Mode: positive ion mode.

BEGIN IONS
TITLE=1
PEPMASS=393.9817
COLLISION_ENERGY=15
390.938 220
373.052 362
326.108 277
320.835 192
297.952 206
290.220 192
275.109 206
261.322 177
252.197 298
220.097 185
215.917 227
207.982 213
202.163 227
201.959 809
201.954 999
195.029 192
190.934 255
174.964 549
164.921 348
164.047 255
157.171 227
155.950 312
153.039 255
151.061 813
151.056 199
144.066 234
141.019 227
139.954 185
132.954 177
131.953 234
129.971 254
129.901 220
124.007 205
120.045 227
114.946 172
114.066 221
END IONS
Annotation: Small ions: 157.171 C9H21N2+, 144.066 C6H10NO3+. No confident formula. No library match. RT 60 s.

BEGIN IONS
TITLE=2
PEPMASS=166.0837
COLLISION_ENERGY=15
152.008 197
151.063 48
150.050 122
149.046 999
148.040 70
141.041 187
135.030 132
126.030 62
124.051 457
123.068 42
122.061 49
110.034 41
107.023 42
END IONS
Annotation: Probably not a sample metabolite as such: magnesium adduct ion, MgC8H14O2+. (p = 0.60). RT 50 s.

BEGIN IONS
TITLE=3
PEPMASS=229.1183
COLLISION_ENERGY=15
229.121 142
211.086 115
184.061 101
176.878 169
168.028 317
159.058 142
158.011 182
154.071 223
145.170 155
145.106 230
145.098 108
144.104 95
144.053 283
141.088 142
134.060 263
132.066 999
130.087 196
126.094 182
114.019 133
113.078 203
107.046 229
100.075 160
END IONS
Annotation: Ion C10H17N2O4+, likely [M+H]+ of C10H16N2O4; structure open. This scan alone may not settle the call. (p = 0.79). RT 47 s.
Peaks: 229.121 = precursor; 184.061 = C8H10NO4+; 145.098 = C6H13N2O2+; 134.060 = C8H8NO+; 132.066 = C5H10NO3+; 130.087 = C6H12NO2+; 114.019 = C4H4NO3+; 107.046 = C2H7N2O3+; 100.075 = C5H10NO+

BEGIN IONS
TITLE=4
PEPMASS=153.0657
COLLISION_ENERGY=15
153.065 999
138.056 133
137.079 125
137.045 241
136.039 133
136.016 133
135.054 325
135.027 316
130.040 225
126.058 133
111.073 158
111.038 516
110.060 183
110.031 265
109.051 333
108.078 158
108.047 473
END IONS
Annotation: Ion formula probably C7H9N2O2+. Much of the strong signal is not assigned to this ion. RT 53 s.

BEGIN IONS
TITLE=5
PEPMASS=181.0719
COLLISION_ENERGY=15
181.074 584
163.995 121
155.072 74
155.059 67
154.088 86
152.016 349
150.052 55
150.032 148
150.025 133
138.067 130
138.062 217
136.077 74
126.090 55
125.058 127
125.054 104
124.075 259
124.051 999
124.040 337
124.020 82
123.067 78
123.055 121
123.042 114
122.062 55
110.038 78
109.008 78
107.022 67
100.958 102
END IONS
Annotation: Precursor loses HNCO to 138.067. No confident formula. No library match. RT 56 s.

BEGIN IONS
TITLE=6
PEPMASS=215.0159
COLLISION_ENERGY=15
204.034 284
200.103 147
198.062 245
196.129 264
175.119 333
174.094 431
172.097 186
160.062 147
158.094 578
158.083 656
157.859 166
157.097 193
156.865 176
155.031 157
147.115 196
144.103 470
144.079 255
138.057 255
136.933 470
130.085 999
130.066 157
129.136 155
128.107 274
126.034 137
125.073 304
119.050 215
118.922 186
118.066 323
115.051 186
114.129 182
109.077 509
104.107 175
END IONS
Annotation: No confident formula. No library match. RT 53 s.

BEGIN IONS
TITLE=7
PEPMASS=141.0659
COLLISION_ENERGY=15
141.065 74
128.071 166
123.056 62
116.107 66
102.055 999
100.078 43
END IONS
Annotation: Composition C6H9N2O2+; not identified further. This scan alone may not settle the call. (p = 0.91). RT 45 s.
Peaks: 141.065 = precursor; 123.056 = C6H7N2O+; 102.055 = C4H8NO2+

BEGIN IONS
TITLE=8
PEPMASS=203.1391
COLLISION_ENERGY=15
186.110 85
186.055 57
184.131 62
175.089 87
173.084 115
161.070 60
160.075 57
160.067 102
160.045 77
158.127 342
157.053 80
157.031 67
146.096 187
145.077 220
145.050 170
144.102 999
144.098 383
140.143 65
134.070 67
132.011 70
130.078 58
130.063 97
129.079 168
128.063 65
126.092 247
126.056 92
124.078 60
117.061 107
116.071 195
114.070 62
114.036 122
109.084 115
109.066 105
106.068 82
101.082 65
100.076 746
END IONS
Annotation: Ion formula probably C9H19N2O3+. (p = 0.64). RT 49 s.
Peaks: 144.102 = C7H14NO2+; 126.092 = C7H12NO+; 126.056 = C6H8NO2+; 116.071 = C5H10NO2+; 109.066 = C7H9O+; 100.076 = C5H10NO+

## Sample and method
Acquired on: Waters SYNAPT G2-S
